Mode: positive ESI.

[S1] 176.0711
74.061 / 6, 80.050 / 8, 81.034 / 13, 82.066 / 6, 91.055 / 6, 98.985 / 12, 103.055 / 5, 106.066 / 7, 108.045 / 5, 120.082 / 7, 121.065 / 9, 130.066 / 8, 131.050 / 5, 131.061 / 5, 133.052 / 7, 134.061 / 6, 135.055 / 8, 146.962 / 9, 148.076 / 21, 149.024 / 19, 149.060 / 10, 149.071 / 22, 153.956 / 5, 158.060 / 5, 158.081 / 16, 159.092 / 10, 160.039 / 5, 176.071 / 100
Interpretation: The ion is C10H10NO2+. A better scan would help confirm this. Retention 3.6 min.

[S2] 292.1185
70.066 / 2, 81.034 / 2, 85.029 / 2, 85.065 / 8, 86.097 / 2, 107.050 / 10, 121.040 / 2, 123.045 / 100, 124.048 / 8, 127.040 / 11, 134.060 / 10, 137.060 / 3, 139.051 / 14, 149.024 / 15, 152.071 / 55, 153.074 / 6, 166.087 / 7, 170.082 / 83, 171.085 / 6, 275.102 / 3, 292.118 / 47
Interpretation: Ion formula probably C15H18NO5+. Estimated probability 0.69. Retention 3.7 min.
Assigned peaks: 292.118 = C15H18NO5+ precursor; 170.082 = C8H12NO3+; 166.087 = C9H12NO2+; 152.071 = C8H10NO2+; 149.024 = C8H5O3+; 134.060 = C8H8NO+; 127.040 = C6H7O3+; 123.045 = C7H7O2+; 107.050 = C7H7O+; 85.065 = C5H9O+

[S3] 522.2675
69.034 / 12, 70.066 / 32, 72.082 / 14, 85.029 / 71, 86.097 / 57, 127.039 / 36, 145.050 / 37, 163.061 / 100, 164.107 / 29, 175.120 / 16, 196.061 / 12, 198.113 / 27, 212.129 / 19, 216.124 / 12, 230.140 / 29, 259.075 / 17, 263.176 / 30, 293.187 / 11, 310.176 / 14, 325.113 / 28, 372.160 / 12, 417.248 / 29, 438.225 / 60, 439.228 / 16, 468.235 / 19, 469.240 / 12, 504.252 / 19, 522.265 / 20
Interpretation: Fragments with one fitting formula: 164.107 C10H14NO+, 145.050 C6H9O4+, 127.039 C6H7O3+, 86.097 C5H12N+, 85.029 C4H5O2+, 72.082 C4H10N+, 70.066 C4H8N+, 69.034 C4H5O+. Possible markers: 86.097 (leucine or isoleucine immonium), 70.066 (proline immonium). Retention 3.7 min.

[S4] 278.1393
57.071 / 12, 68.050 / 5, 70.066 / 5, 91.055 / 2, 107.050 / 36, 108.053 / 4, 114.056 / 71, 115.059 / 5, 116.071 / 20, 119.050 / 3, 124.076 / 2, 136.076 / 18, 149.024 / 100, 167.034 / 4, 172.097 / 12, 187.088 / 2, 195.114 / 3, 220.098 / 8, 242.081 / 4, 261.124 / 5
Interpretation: C15H20NO4+; most likely C15H19NO4 as [M+H]+. No structure assigned. Estimated probability 0.86. Retention 3.8 min.
Assigned peaks: 220.098 = C12H14NO3+; 172.097 = C8H14NO3+; 149.024 = C8H5O3+; 136.076 = C8H10NO+; 116.071 = C5H10NO2+; 114.056 = C5H8NO2+; 107.050 = C7H7O+; 70.066 = C4H8N+; 68.050 = C4H6N+; 57.071 = C4H9+

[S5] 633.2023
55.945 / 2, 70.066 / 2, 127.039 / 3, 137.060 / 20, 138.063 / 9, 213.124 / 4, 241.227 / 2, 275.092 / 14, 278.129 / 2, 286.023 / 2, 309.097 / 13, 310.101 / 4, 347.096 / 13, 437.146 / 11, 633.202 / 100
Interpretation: Losses from the precursor: C12H20O10 to 309.097. Fragments with one fitting formula: 137.060 C8H9O2+, 127.039 C6H7O3+, 70.066 C4H8N+. Retention 3.9 min.

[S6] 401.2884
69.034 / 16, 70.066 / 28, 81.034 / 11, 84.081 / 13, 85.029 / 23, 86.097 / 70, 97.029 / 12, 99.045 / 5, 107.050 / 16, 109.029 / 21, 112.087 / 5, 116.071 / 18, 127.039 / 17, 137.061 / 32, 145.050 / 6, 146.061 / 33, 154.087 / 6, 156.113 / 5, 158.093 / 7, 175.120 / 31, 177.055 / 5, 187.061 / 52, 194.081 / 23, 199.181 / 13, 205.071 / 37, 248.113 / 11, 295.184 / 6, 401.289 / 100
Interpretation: [M+H]+ of C18H36N6O4; probably leucylisoleucylarginine, CCC(C)C(NC(=O)C(N)CC(C)C)C(=O)NC(CCCN=C(N)N)C(=O)O or a near isomer. Estimated probability 0.85. Retention 3.9 min.
Assigned peaks: 401.289 = C18H37N6O4+ precursor; 199.181 = C11H23N2O+; 194.081 = C10H12NO3+; 177.055 = C10H9O3+; 175.120 = C6H15N4O2+; 158.093 = C6H12N3O2+; 156.113 = C7H14N3O+; 154.087 = C8H12NO2+; 146.061 = C9H8NO+; 145.050 = C6H9O4+; 137.061 = C8H9O2+; 127.039 = C6H7O3+; 116.071 = C5H10NO2+; 112.087 = C5H10N3+; 109.029 = C6H5O2+; 107.050 = C7H7O+; 99.045 = C5H7O2+; 97.029 = C5H5O2+; 86.097 = C5H12N+; 85.029 = C4H5O2+; 84.081 = C5H10N+; 81.034 = C5H5O+; 70.066 = C4H8N+; 69.034 = C4H5O+

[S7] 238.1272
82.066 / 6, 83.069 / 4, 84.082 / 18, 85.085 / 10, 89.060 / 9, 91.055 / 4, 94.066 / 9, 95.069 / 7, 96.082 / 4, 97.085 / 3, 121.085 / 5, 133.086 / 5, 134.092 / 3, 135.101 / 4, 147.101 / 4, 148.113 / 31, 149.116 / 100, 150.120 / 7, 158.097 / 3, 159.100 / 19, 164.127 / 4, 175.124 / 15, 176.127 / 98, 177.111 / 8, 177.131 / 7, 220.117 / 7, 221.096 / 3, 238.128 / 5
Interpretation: The ion is C12H17N2O3+. What was isolated is the M+1 isotope of that ion. Retention 3.9 min.

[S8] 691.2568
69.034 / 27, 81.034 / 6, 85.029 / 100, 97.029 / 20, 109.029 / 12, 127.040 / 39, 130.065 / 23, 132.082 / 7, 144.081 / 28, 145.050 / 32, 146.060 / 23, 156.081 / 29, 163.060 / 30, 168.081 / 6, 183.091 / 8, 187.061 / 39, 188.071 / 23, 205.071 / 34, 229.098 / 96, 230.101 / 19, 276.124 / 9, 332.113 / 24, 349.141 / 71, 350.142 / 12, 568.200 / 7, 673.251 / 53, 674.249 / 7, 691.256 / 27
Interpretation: Fragments with one fitting formula: 144.081 C10H10N+, 132.082 C9H10N+, 130.065 C9H8N+, 127.040 C6H7O3+, 109.029 C6H5O2+, 97.029 C5H5O2+, 85.029 C4H5O2+, 81.034 C5H5O+, 69.034 C4H5O+. Possible markers: 130.065 (indole methylene). Retention 4.0 min.

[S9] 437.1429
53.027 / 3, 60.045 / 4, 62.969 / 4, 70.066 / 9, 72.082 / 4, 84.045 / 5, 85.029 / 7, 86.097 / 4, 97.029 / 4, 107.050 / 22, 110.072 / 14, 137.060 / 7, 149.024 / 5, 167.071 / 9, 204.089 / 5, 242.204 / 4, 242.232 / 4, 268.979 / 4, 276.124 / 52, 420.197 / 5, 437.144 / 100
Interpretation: Fragments with one fitting formula: 110.072 C5H8N3+, 107.050 C7H7O+, 97.029 C5H5O2+, 86.097 C5H12N+, 85.029 C4H5O2+, 84.045 C4H6NO+, 72.082 C4H10N+, 70.066 C4H8N+. Possible markers: 110.072 (histidine immonium), 70.066 (proline immonium). Candidate ion formulas, none certain: C17H21N6O8+ (74% of fragment height). Retention 4.1 min.

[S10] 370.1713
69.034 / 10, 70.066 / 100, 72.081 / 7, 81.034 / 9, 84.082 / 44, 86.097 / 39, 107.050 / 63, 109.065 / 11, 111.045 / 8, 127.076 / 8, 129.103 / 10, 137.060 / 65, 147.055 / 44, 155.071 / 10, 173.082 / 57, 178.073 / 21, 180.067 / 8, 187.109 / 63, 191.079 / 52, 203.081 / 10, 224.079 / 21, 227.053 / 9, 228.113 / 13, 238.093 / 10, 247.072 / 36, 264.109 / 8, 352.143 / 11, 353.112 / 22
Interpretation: The ion is C14H28NO10+. A better scan would help confirm this. Estimated probability 0.97. Retention 4.1 min.
Assigned peaks: 264.109 = C10H18NO7+; 238.093 = C8H16NO7+; 224.079 = C7H14NO7+; 180.067 = C9H10NO3+; 178.073 = C6H12NO5+; 173.082 = C8H13O4+; 155.071 = C8H11O3+; 137.060 = C8H9O2+; 127.076 = C7H11O2+; 111.045 = C6H7O2+; 109.065 = C7H9O+; 107.050 = C7H7O+; 81.034 = C5H5O+; 69.034 = C4H5O+

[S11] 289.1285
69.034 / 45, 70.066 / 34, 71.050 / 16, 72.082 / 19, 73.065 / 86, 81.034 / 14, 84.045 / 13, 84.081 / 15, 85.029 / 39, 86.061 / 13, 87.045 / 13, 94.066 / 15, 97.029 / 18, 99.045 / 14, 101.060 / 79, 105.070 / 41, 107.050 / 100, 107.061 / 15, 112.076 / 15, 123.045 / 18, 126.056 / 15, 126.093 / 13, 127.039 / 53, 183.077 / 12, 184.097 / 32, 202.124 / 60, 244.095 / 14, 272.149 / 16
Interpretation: Fragments with one fitting formula: 127.039 C6H7O3+, 126.056 C6H8NO2+, 123.045 C7H7O2+, 112.076 C6H10NO+, 107.061 C6H7N2+, 107.050 C7H7O+, 105.070 C8H9+, 101.060 C5H9O2+, 99.045 C5H7O2+, 97.029 C5H5O2+, 94.066 C6H8N+, 87.045 C4H7O2+, 86.061 C4H8NO+, 85.029 C4H5O2+, 84.081 C5H10N+, 84.045 C4H6NO+, 81.034 C5H5O+, 73.065 C4H9O+, 72.082 C4H10N+, 71.050 C4H7O+, 70.066 C4H8N+, 69.034 C4H5O+. Possible markers: 70.066 (proline immonium). Retention 4.1 min.

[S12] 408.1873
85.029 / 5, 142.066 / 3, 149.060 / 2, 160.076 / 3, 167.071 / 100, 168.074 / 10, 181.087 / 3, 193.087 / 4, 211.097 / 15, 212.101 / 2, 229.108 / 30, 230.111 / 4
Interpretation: [M+NH4]+ of C17H26O10; a weak lead is COc1cc(CC(O)CO)cc(OC)c1OC1OC(CO)C(O)C(O)C1O or something close to it. Estimated probability 0.52. Retention 4.1 min.
Assigned peaks: 229.108 = C11H17O5+; 211.097 = C11H15O4+; 167.071 = C9H11O3+; 85.029 = C4H5O2+
Chance of each structure for C17H26O10 [M+NH4]+: COc1cc(CC(O)CO)cc(OC)c1OC1OC(CO)C(O)C(O)C1O: 44%; Todatriol glucoside, COc1cc(CC(O)COC2OC(CO)C(O)C(O)C2O)cc(O)c1OC: 10%; COc1cc(CC(O)COC2OC(CO)C(O)C(O)C2O)cc(OC)c1O: 6%; other: 40%

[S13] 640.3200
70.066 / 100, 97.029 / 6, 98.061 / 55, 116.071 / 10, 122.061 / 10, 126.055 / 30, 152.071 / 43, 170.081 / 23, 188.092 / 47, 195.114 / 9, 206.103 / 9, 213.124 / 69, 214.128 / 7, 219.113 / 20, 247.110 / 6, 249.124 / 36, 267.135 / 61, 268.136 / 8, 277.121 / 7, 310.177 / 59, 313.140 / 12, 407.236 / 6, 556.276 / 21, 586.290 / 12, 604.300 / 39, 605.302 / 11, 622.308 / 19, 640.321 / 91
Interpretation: Losses from the precursor: 2 H2O to 604.300, 3 H2O to 586.290. Fragments with one fitting formula: 152.071 C8H10NO2+, 126.055 C6H8NO2+, 122.061 C7H8NO+, 116.071 C5H10NO2+, 98.061 C5H8NO+, 97.029 C5H5O2+, 70.066 C4H8N+. Possible markers: 70.066 (proline immonium). Retention 4.2 min.

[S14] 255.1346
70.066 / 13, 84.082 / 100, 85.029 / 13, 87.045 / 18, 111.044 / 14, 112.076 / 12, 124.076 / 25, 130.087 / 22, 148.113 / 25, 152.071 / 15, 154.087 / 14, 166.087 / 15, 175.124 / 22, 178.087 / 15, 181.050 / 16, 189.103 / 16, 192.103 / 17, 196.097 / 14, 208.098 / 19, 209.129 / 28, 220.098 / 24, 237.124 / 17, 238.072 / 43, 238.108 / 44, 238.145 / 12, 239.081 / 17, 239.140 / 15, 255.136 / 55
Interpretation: C12H19N2O4+; most likely C12H18N2O4 as [M+H]+. No structure assigned. Estimated probability 0.84. Retention 4.2 min.
Assigned peaks: 255.136 = C12H19N2O4+ precursor; 237.124 = C12H17N2O3+; 220.098 = C12H14NO3+; 209.129 = C11H17N2O2+; 208.098 = C11H14NO3+; 196.097 = C10H14NO3+; 192.103 = C11H14NO2+; 189.103 = C11H13N2O+; 181.050 = C9H9O4+; 178.087 = C10H12NO2+; 175.124 = C11H15N2+; 166.087 = C9H12NO2+; 154.087 = C8H12NO2+; 152.071 = C8H10NO2+; 148.113 = C10H14N+; 130.087 = C6H12NO2+; 124.076 = C7H10NO+; 112.076 = C6H10NO+; 111.044 = C6H7O2+; 87.045 = C4H7O2+; 85.029 = C4H5O2+; 84.082 = C5H10N+; 70.066 = C4H8N+
Chance of each structure for C12H18N2O4 [M+H]+: Furosine, NC(CCCCNCC(=O)c1ccco1)C(=O)O: 27%; Pyridosine, Cc1cc(=O)c(O)cn1CCCCC(N)C(=O)O: 7%; 6-amino-2-[[2-(furan-2-yl)-2-oxoethyl]amino]hexanoic acid, NCCCCC(NCC(=O)c1ccco1)C(=O)O: 3%; other: 63%

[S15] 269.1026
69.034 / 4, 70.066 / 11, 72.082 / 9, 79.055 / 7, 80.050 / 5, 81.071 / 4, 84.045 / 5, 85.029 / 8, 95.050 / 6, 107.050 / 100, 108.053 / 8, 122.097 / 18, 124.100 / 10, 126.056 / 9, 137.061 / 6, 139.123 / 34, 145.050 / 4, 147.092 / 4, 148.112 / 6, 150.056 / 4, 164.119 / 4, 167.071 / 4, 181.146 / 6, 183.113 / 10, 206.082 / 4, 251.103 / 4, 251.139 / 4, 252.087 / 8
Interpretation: Losses from the precursor: C6H10O5 to 107.050. Fragments with one fitting formula: 137.061 C8H9O2+, 126.056 C6H8NO2+, 122.097 C8H12N+, 107.050 C7H7O+, 95.050 C6H7O+, 85.029 C4H5O2+, 79.055 C6H7+, 72.082 C4H10N+, 70.066 C4H8N+. Retention 4.4 min.

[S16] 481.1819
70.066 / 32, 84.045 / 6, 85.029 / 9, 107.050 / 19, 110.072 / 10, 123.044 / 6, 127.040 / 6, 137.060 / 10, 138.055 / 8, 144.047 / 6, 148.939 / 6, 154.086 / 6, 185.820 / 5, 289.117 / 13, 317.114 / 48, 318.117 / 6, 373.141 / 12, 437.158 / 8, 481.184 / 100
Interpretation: Fragments with one fitting formula: 138.055 C7H8NO2+, 137.060 C8H9O2+, 127.040 C6H7O3+, 123.044 C7H7O2+, 110.072 C5H8N3+, 107.050 C7H7O+, 85.029 C4H5O2+, 84.045 C4H6NO+, 70.066 C4H8N+. Possible markers: 110.072 (histidine immonium), 70.066 (proline immonium). Retention 4.4 min.

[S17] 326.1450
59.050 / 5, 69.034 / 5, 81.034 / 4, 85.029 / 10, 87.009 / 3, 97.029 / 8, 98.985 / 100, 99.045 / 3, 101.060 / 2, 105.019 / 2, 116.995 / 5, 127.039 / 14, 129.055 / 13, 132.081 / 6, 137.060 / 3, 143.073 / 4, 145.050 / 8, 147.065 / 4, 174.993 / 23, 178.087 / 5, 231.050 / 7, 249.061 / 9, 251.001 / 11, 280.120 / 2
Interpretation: C12H24NO9+; most likely C12H20O9 as [M+NH4]+. No structure assigned. Much of the strong signal is not assigned to this ion. Retention 4.5 min.

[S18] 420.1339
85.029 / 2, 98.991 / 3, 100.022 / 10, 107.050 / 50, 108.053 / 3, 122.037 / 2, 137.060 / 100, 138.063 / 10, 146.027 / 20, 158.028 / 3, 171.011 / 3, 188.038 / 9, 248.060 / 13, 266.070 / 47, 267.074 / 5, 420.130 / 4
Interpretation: C17H26NO9S+; most likely C17H25NO9S as [M+H]+. No structure assigned. Estimated probability 0.89. Retention 4.5 min.
Assigned peaks: 420.130 = C17H26NO9S+ precursor; 266.070 = C9H16NO6S+; 248.060 = C9H14NO5S+; 188.038 = C7H10NO3S+; 146.027 = C5H8NO2S+; 137.060 = C8H9O2+; 107.050 = C7H7O+; 100.022 = C4H6NS+

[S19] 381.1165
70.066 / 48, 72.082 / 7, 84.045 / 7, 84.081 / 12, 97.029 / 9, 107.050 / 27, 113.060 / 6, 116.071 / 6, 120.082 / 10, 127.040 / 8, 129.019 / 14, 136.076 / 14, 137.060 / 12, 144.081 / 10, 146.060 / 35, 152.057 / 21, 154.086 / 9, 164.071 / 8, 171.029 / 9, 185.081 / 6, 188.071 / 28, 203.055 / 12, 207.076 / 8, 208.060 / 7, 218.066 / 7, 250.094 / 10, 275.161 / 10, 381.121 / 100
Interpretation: Fragments with one fitting formula: 146.060 C9H8NO+, 136.076 C8H10NO+, 129.019 C5H5O4+, 127.040 C6H7O3+, 120.082 C8H10N+, 116.071 C5H10NO2+, 113.060 C6H9O2+, 107.050 C7H7O+, 97.029 C5H5O2+, 84.081 C5H10N+, 84.045 C4H6NO+, 70.066 C4H8N+. Possible markers: 136.076 (tyrosine immonium), 120.082 (phenylalanine immonium), 84.081 (lysine or pipecolate immonium). Retention 4.5 min.

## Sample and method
Source: Cyrtopodium glutiniferum
Instrument: Q Exactive Plus
Preparation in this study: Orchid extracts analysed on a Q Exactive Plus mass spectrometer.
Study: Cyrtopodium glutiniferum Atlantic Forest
